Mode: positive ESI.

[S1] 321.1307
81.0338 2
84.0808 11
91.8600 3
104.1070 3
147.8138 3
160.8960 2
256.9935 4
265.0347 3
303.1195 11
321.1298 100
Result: Losses from the precursor: H2O to 303.1195. Low-mass fragments fit 104.1070 C5H14NO+, 84.0808 C5H10N+, 81.0338 C5H5O+. tR 149 s.

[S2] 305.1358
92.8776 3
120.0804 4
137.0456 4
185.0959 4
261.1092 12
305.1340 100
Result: Low-mass fragments fit 137.0456 C5H5N4O+, 120.0804 C8H10N+. tR 148 s.

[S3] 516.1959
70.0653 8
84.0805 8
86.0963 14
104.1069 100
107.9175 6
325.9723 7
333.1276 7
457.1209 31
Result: Low-mass fragments fit 104.1069 C5H14NO+, 86.0963 C5H12N+, 84.0805 C5H10N+, 70.0653 C4H8N+. tR 138 s.

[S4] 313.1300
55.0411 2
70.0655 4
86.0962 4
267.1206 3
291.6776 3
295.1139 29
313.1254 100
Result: Low-mass fragments fit 86.0962 C5H12N+, 70.0655 C4H8N+. tR 133 s.

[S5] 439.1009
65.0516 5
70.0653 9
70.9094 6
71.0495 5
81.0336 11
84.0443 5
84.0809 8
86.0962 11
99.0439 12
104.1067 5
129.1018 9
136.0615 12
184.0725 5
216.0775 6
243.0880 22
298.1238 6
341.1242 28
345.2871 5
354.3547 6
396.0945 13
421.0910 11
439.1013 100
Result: Best ion formula, uncertain: C17H20N4O8P+. Likely class: Pteridines and derivatives. tR 140 s.
Chance of each structure: 0.30 flavin mononucleotide, Cc1cc2nc3c(O)nc(=O)nc-3n(CC(O)C(O)C(O)COP(=O)(O)O)c2cc1C as [M+H-H2O]+; 0.22 Cc1cc2nc3c(O)nc(=O)nc-3n(CC(O)C(O)C3COP(=O)(O)O3)c2cc1C as [M+H]+; 0.48 other
Assigned peaks: 70.0653 C4H8N+; 71.0495 C4H7O+; 81.0336 C5H5O+; 84.0443 C4H6NO+; 84.0809 C5H10N+; 86.0962 C5H12N+; 99.0439 C5H7O2+; 104.1067 C5H14NO+; 129.1018 C6H13N2O+; 216.0775 C9H15NO3P+; 341.1242 C17H17N4O4+ (loss of H3PO4); 396.0945 C16H19N3O7P+ (loss of HNCO); 421.0910 C17H18N4O7P+ (loss of H2O); 439.1013 C17H20N4O8P+ precursor

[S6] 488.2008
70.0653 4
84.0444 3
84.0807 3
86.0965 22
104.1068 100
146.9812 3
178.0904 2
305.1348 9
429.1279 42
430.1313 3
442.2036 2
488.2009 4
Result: Losses from the precursor: C3H9N to 429.1279. Low-mass fragments fit 104.1068 C5H14NO+, 86.0965 C5H12N+. Candidate ion formulas, none certain: C20H36NNaO9P+, score 0.27. tR 151 s.

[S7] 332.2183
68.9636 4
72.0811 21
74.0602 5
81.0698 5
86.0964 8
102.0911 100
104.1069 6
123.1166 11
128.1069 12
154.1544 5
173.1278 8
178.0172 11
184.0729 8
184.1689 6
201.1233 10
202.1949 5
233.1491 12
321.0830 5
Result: C15H30N3O5+; most likely C15H29N3O5 as [M+H]+. No structure assigned. This scan alone may not settle the call. tR 145 s.
Chance of each structure for C15H29N3O5 [M+H]+: 0.14 Thr-Val-Leu, CC(C)CC(NC(=O)C(NC(=O)C(N)C(C)O)C(C)C)C(=O)O; 0.10 Thr-Val-Ile, CCC(C)C(NC(=O)C(NC(=O)C(N)C(C)O)C(C)C)C(=O)O; 0.76 other
Assigned peaks: 72.0811 C4H10N+; 74.0602 C3H8NO+; 81.0698 C6H9+; 86.0964 C5H12N+; 102.0911 C5H12NO+; 104.1069 C5H14NO+; 123.1166 C9H15+; 128.1069 C7H14NO+; 173.1278 C8H17N2O2+ (loss of C7H13NO3); 184.1689 C11H22NO+ (loss of C4H8N2O4); 201.1233 C9H17N2O3+ (loss of C6H13NO2); 233.1491 C10H21N2O4+ (loss of C5H9NO)

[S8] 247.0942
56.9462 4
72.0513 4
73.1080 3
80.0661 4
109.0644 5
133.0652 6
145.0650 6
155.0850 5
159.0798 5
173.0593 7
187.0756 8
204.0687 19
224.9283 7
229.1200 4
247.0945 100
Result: Best ion formula, uncertain: C12H16NaO4+. This scan alone may not settle the call. tR 137 s.

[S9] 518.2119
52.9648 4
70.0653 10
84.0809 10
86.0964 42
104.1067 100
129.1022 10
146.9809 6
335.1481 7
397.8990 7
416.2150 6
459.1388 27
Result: Losses from the precursor: C3H9N to 459.1388. Low-mass fragments fit 129.1022 C6H13N2O+, 104.1067 C5H14NO+, 86.0964 C5H12N+, 84.0809 C5H10N+, 70.0653 C4H8N+. Candidate ion formulas, none certain: C25H32N3O9+, score 0.49. tR 148 s.

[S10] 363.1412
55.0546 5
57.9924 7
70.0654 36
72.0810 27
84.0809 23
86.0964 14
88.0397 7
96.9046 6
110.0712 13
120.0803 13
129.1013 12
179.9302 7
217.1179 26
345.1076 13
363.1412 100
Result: Low-mass fragments fit 120.0803 C8H10N+, 110.0712 C5H8N3+, 88.0397 C3H6NO2+, 86.0964 C5H12N+, 84.0809 C5H10N+, 72.0810 C4H10N+, 70.0654 C4H8N+, 55.0546 C4H7+. tR 135 s.

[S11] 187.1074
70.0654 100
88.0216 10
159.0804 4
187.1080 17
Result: C8H15N2O3+; most likely C8H14N2O3 as [M+H]+. No structure assigned. Likely class: Carboxylic acids and derivatives. This scan alone may not settle the call. tR 136 s.
Chance of each structure for C8H14N2O3 [M+H]+: 0.21 H-pro-ala-oh, CC(NC(=O)C1CCCN1)C(=O)O; 0.79 other
Assigned peaks: 70.0654 C4H8N+ (loss of C4H7NO3); 187.1080 C8H15N2O3+ precursor

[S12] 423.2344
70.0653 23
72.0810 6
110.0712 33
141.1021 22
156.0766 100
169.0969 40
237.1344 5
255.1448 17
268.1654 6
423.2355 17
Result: C19H31N6O5+; most likely C19H30N6O5 as [M+H]+. No structure assigned. Likely class: Polypeptides. tR 141 s.
Chance of each structure for C19H30N6O5 [M+H]+: 0.13 CC(NC(=O)C1CCCN1)C(=O)NC(C(=O)NC(Cc1cnc[nH]1)C(=O)O)C(C)C (in silico); 0.08 CC(N)C(=O)N1CCCC1C(=O)NC(C(=O)NC(Cc1cnc[nH]1)C(=O)O)C(C)C (in silico); 0.79 other
Assigned peaks: 70.0653 C4H8N+; 72.0810 C4H10N+; 110.0712 C5H8N3+; 141.1021 C7H13N2O+; 156.0766 C6H10N3O2+; 169.0969 C8H13N2O2+; 237.1344 C11H17N4O2+ (loss of C8H14N2O3); 255.1448 C11H19N4O3+ (loss of C8H12N2O2); 268.1654 C13H22N3O3+ (loss of C6H9N3O2); 423.2355 C19H31N6O5+ precursor

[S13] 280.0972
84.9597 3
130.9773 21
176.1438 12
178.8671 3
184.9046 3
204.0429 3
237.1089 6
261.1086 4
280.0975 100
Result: [M+Na]+ of C12H19NO3S; best candidate, uncertain: CN(CCCc1ccccc1)CCS(=O)(=O)O. tR 144 s.
Chance of each structure for C12H19NO3S [M+Na]+: 0.55 CN(CCCc1ccccc1)CCS(=O)(=O)O; 0.45 other
Assigned peaks: 130.9773 C2H4NaO3S+ (loss of C10H15N); 176.1438 C12H18N+ (loss of HNaO3S); 280.0975 C12H19NNaO3S+ precursor

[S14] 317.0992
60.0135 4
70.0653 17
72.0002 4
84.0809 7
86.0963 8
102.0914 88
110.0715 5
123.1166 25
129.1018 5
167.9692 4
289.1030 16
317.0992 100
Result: Low-mass fragments fit 129.1018 C6H13N2O+, 123.1166 C9H15+, 102.0914 C5H12NO+, 86.0963 C5H12N+, 84.0809 C5H10N+, 70.0653 C4H8N+. tR 135 s.

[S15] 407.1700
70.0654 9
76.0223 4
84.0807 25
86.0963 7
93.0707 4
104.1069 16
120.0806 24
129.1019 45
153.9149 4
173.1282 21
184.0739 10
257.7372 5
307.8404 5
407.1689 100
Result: Candidate ion formulas, none certain: C22H23N4O4+, score 0.53. Top candidate: [M+H]+ of C22H22N4O4. If C22H23N4O4+: assigned ions: 129.1019 C6H13N2O+, 120.0806 C8H10N+, 104.1069 C5H14NO+, 93.0707 C7H9+, 86.0963 C5H12N+, 84.0807 C5H10N+, 70.0654 C4H8N+. tR 143 s.

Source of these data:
Source: Mus musculus
Instrument: Q Exactive
Preparation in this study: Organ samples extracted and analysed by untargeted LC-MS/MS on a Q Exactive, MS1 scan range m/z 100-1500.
Sex: female
Material: heart
Project: ABX 3D Mouse Plates 22-28
MassIVE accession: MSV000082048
